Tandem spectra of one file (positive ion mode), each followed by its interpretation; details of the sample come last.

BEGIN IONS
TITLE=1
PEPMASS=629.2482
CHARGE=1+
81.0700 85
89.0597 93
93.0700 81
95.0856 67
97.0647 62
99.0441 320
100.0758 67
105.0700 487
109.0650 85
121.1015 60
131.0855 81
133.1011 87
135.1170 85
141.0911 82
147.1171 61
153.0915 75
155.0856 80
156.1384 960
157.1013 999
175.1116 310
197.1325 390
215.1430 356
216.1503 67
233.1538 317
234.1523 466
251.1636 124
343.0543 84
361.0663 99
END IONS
Low-mass fragments fit 157.1013 C12H13+, 156.1384 C9H18NO+, 155.0856 C12H11+, 153.0915 C9H13O2+, 147.1171 C11H15+, 141.0911 C8H13O2+, 135.1170 C10H15+, 133.1011 C10H13+, 131.0855 C10H11+, 121.1015 C9H13+, 109.0650 C7H9O+, 105.0700 C8H9+, 100.0758 C5H10NO+, 99.0441 C5H7O2+, 97.0647 C6H9O+, 95.0856 C7H11+, 93.0700 C7H9+, 89.0597 C4H9O2+, 81.0700 C6H9+. No confident formula. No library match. Elutes at 672 s.

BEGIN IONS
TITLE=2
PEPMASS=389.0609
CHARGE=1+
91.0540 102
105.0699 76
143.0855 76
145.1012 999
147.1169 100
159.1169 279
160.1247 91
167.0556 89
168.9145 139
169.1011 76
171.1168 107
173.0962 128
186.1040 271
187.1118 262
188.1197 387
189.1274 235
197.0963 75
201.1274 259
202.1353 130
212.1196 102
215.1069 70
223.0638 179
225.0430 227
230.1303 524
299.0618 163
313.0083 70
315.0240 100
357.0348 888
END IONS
Neutral losses: CH4O to 357.0348. Low-mass fragments fit 171.1168 C13H15+, 169.1011 C13H13+, 159.1169 C12H15+, 147.1169 C11H15+, 145.1012 C11H13+, 143.0855 C11H11+, 105.0699 C8H9+, 91.0540 C7H7+. No confident formula. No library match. Elutes at 638 s.

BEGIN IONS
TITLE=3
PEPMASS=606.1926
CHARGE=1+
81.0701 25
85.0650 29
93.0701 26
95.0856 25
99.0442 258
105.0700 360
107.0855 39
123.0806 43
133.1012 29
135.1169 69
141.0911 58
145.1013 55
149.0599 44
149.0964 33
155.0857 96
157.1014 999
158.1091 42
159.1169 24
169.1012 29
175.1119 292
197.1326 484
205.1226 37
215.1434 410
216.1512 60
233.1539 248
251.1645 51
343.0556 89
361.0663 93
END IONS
Low-mass fragments fit 157.1014 C12H13+, 155.0857 C12H11+, 145.1013 C11H13+, 141.0911 C8H13O2+, 135.1169 C10H15+, 105.0700 C8H9+, 99.0442 C5H7O2+. Formula candidates: C27H32N3O13+ 0.22. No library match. Elutes at 633 s.

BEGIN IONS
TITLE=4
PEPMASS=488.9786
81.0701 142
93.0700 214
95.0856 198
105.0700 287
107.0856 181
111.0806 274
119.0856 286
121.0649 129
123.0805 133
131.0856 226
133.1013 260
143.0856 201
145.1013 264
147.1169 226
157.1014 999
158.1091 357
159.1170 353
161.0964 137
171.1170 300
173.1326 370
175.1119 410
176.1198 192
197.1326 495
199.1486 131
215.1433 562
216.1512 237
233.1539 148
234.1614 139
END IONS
Low-mass fragments fit 173.1326 C13H17+, 171.1170 C13H15+, 159.1170 C12H15+, 157.1014 C12H13+, 147.1169 C11H15+, 145.1013 C11H13+, 143.0856 C11H11+, 133.1013 C10H13+, 131.0856 C10H11+, 123.0805 C8H11O+, 121.0649 C8H9O+, 119.0856 C9H11+, 111.0806 C7H11O+, 107.0856 C8H11+, 105.0700 C8H9+, 95.0856 C7H11+, 93.0700 C7H9+, 81.0701 C6H9+. No confident formula. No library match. Elutes at 600 s.

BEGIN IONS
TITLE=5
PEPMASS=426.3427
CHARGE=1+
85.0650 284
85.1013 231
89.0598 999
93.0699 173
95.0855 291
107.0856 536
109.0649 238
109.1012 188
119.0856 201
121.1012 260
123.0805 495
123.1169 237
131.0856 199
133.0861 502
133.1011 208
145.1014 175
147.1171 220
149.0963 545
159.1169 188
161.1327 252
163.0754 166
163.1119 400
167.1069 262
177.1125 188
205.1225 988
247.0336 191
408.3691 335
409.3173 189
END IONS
C21H48NO7+; most likely C21H44O7 as [M+NH4]+. No structure assigned. Class: Organooxygen compounds. This scan alone may not settle the call. Elutes at 608 s.
Fragment ions: 85.0650 C5H9O+; 85.1013 C6H13+; 89.0598 C4H9O2+; 93.0699 C7H9+; 95.0855 C7H11+; 107.0856 C8H11+; 109.0649 C7H9O+; 109.1012 C8H13+; 119.0856 C9H11+; 121.1012 C9H13+; 123.0805 C8H11O+; 123.1169 C9H15+; 131.0856 C10H11+; 133.0861 C6H13O3+; 133.1011 C10H13+; 145.1014 C11H13+; 147.1171 C11H15+; 149.0963 C10H13O+; 159.1169 C12H15+; 161.1327 C12H17+; 163.0754 C10H11O2+; 163.1119 C11H15O+; 167.1069 C10H15O2+; 177.1125 C8H17O4+; 205.1225 C13H17O2+; 409.3173 C21H45O7+ (NH3 lost)
Chance of each structure for C21H44O7 [M+NH4]+: CCCCCCCCCOCCOCCOCCOCCOCCOCCO: 0.16; other: 0.84

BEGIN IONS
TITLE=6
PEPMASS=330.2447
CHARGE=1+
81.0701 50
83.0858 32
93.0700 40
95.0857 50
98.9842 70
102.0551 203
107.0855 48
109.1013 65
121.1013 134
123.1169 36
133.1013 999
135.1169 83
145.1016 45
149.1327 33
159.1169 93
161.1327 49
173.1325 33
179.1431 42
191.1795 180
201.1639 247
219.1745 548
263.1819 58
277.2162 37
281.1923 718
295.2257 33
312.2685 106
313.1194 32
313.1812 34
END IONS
Low-mass fragments fit 159.1169 C12H15+, 135.1169 C10H15+, 133.1013 C10H13+, 121.1013 C9H13+, 109.1013 C8H13+, 102.0551 C4H8NO2+, 81.0701 C6H9+. No confident formula. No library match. Elutes at 581 s.

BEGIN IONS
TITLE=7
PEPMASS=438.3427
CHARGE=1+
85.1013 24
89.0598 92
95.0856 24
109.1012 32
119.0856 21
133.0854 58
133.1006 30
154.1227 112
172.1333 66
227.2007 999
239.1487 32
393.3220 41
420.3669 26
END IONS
Tentatively CCCCCCCCCCCC(=O)OCCOCCOCCOCCOCCO or a related isomer (C22H44O7, [M+NH4]+). Class: Fatty Acyls. Elutes at 643 s.
Fragment ions: 89.0598 C4H9O2+; 133.0854 C6H13O3+; 154.1227 C9H16NO+; 172.1333 C9H18NO2+; 227.2007 C14H27O2+; 393.3220 C21H45O6+ (CH3NO lost)
Chance of each structure for C22H44O7 [M+NH4]+: CCCCCCCCCCCC(=O)OCCOCCOCCOCCOCCO: 0.52; other: 0.48

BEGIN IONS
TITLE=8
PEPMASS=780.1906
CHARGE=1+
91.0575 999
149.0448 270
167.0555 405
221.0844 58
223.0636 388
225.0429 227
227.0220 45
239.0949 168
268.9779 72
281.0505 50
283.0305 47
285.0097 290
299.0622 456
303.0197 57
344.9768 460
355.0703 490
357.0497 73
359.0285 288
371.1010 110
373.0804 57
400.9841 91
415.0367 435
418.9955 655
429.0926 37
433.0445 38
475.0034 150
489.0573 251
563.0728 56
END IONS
Likely siloxane background ion. Elutes at 674 s.

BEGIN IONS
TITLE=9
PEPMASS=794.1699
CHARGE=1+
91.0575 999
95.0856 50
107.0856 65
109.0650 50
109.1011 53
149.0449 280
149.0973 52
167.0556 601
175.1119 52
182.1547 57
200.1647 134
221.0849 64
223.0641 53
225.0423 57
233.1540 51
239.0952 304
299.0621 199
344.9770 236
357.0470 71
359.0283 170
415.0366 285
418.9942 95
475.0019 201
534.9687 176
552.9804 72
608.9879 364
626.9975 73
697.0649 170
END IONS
Low-mass fragments fit 149.0449 C5H9O5+, 109.1011 C8H13+, 107.0856 C8H11+. No confident formula. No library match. Elutes at 669 s.

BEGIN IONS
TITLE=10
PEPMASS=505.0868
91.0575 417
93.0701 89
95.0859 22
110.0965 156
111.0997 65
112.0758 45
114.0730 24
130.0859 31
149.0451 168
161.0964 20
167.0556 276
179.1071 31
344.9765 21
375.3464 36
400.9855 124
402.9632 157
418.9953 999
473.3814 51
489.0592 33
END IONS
Low-mass fragments fit 110.0965 C7H12N+, 93.0701 C7H9+. No confident formula. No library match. Elutes at 703 s.

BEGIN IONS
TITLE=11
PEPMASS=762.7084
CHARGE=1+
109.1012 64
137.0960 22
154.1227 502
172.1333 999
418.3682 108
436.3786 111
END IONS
Low-mass fragments fit 172.1333 C9H18NO2+, 154.1227 C9H16NO+, 109.1012 C8H13+. No confident formula. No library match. Elutes at 679 s.

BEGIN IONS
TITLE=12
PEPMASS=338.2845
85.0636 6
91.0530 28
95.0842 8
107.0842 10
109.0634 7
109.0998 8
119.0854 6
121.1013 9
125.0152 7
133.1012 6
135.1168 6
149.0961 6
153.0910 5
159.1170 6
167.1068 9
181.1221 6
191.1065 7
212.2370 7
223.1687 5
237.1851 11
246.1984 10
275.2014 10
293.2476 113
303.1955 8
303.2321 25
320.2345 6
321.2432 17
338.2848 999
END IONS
Low-mass fragments fit 159.1170 C12H15+, 135.1168 C10H15+, 121.1013 C9H13+, 119.0854 C9H11+. No confident formula. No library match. Elutes at 590 s.

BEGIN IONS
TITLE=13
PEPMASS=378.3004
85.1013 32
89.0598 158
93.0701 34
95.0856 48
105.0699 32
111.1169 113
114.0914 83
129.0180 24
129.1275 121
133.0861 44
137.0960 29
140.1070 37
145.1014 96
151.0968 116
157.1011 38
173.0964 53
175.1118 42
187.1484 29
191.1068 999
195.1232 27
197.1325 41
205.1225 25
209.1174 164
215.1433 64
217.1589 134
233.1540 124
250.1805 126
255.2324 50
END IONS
Ion formula probably C23H40NO3+. Elutes at 669 s.
Fragment ions: 95.0856 C7H11+; 111.1169 C8H15+; 114.0914 C6H12NO+; 129.1275 C8H17O+; 145.1014 C11H13+; 173.0964 C12H13O+; 175.1118 C12H15O+; 191.1068 C12H15O2+; 197.1325 C15H17+; 209.1174 C12H17O3+; 217.1589 C15H21O+; 233.1540 C15H21O2+; 250.1805 C15H24NO2+; 255.2324 C16H31O2+

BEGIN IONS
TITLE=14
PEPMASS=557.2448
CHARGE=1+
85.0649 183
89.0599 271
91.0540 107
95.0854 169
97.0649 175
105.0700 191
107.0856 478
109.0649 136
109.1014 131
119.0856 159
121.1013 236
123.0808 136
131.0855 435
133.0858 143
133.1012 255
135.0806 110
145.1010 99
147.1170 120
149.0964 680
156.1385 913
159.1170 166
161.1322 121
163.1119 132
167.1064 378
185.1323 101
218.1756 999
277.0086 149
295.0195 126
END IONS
Low-mass fragments fit 163.1119 C11H15O+, 161.1322 C12H17+, 159.1170 C12H15+, 156.1385 C9H18NO+, 149.0964 C10H13O+, 147.1170 C11H15+, 145.1010 C11H13+, 135.0806 C9H11O+, 133.1012 C10H13+, 133.0858 C6H13O3+, 131.0855 C10H11+, 123.0808 C8H11O+, 121.1013 C9H13+, 119.0856 C9H11+, 109.1014 C8H13+, 109.0649 C7H9O+, 107.0856 C8H11+, 105.0700 C8H9+, 97.0649 C6H9O+, 95.0854 C7H11+, 91.0540 C7H7+, 89.0599 C4H9O2+, 85.0649 C5H9O+. Possible markers: 89.0599 (polyethylene glycol unit). No confident formula. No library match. Elutes at 668 s.

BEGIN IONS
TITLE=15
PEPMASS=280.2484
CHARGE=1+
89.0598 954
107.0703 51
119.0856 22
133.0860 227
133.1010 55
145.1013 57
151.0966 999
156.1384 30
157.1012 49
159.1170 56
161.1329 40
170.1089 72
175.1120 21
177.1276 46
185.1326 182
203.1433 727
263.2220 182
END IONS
Tentatively 2-[2-(2-octoxyethoxy)ethoxy]ethanol, CCCCCCCCOCCOCCOCCO or a related isomer (C14H30O4, [M+NH4]+). Class: Organooxygen compounds. Elutes at 578 s.
Fragment ions: 107.0703 C4H11O3+; 133.1010 C10H13+; 151.0966 C6H15O4+; 263.2220 C14H31O4+ (NH3 lost)
Chance of each structure for C14H30O4 [M+NH4]+: 2-[2-(2-octoxyethoxy)ethoxy]ethanol, CCCCCCCCOCCOCCOCCO: 0.43; other: 0.57

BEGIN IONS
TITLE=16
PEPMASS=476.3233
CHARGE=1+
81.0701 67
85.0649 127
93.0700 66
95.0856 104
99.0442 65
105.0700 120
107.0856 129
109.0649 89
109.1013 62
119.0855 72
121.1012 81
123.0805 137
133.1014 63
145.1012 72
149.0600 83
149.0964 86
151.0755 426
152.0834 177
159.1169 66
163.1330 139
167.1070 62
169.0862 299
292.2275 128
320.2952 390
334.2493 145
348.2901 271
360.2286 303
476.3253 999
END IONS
Low-mass fragments fit 169.0862 C9H13O3+, 167.1070 C10H15O2+, 163.1330 C8H19O3+, 159.1169 C12H15+, 151.0755 C9H11O2+, 149.0964 C10H13O+, 145.1012 C11H13+, 133.1014 C10H13+, 123.0805 C8H11O+, 121.1012 C9H13+, 119.0855 C9H11+, 109.1013 C8H13+, 109.0649 C7H9O+, 107.0856 C8H11+, 105.0700 C8H9+, 99.0442 C5H7O2+, 95.0856 C7H11+, 93.0700 C7H9+, 85.0649 C5H9O+, 81.0701 C6H9+. No confident formula. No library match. Elutes at 598 s.

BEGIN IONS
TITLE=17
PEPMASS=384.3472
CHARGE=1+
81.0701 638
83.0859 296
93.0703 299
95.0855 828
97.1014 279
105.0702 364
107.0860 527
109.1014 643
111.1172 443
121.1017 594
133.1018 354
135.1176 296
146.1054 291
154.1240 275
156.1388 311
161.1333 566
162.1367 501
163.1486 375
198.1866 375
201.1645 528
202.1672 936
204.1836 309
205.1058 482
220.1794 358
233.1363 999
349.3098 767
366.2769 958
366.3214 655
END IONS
Ion formula probably C23H46NO3+. This scan alone may not settle the call. Elutes at 667 s.
Fragment ions: 81.0701 C6H9+; 83.0859 C6H11+; 93.0703 C7H9+; 95.0855 C7H11+; 97.1014 C7H13+; 105.0702 C8H9+; 107.0860 C8H11+; 109.1014 C8H13+; 111.1172 C8H15+; 121.1017 C9H13+; 133.1018 C10H13+; 135.1176 C10H15+; 156.1388 C9H18NO+; 161.1333 C12H17+; 163.1486 C12H19+; 201.1645 C15H21+; 349.3098 C23H41O2+ (H2O + NH3 lost)

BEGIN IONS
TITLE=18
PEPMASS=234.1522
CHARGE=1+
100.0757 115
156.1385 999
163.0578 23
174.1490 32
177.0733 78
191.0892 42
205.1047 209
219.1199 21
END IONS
Formula candidates: C11H24NO2S+ 0.54. If right, neutral C11H23NO2S, [M+H]+. Assuming C11H24NO2S+: main product ions: 156.1385 C9H18NO+, 100.0757 C5H10NO+. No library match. Elutes at 678 s.

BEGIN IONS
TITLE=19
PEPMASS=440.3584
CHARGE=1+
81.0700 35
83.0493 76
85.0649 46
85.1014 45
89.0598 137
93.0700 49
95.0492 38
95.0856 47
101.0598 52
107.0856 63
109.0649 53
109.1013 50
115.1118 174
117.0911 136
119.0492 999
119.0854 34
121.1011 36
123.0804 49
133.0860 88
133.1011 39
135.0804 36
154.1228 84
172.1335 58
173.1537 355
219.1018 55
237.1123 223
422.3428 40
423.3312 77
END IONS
C22H50NO7+; most likely C22H46O7 as [M+NH4]+. No structure assigned. Class: Organooxygen compounds. Elutes at 609 s.
Fragment ions: 83.0493 C5H7O+; 85.0649 C5H9O+; 85.1014 C6H13+; 89.0598 C4H9O2+; 93.0700 C7H9+; 95.0856 C7H11+; 101.0598 C5H9O2+; 107.0856 C8H11+; 109.0649 C7H9O+; 109.1013 C8H13+; 115.1118 C7H15O+; 117.0911 C6H13O2+; 119.0492 C8H7O+; 123.0804 C8H11O+; 133.0860 C6H13O3+; 154.1228 C9H16NO+; 172.1335 C9H18NO2+; 173.1537 C10H21O2+; 423.3312 C22H47O7+ (NH3 lost)
Chance of each structure for C22H46O7 [M+NH4]+: CCCCOCC(C)OCC(C)OCC(C)OCC(C)OCC(C)OCC(C)O: 0.15; CCCCOC(C)COC(C)COC(C)COC(C)COC(C)COC(C)CO: 0.03; other: 0.82

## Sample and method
Source given for the study: environmental samples
Instrument: Q Exactive
Study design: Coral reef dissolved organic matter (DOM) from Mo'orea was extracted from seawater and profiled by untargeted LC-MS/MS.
Method: Q Exactive LC-MS/MS, PPL extract
Material: seawater DOM (PPL extract)
Setting: coral reef, Mo'orea
Title: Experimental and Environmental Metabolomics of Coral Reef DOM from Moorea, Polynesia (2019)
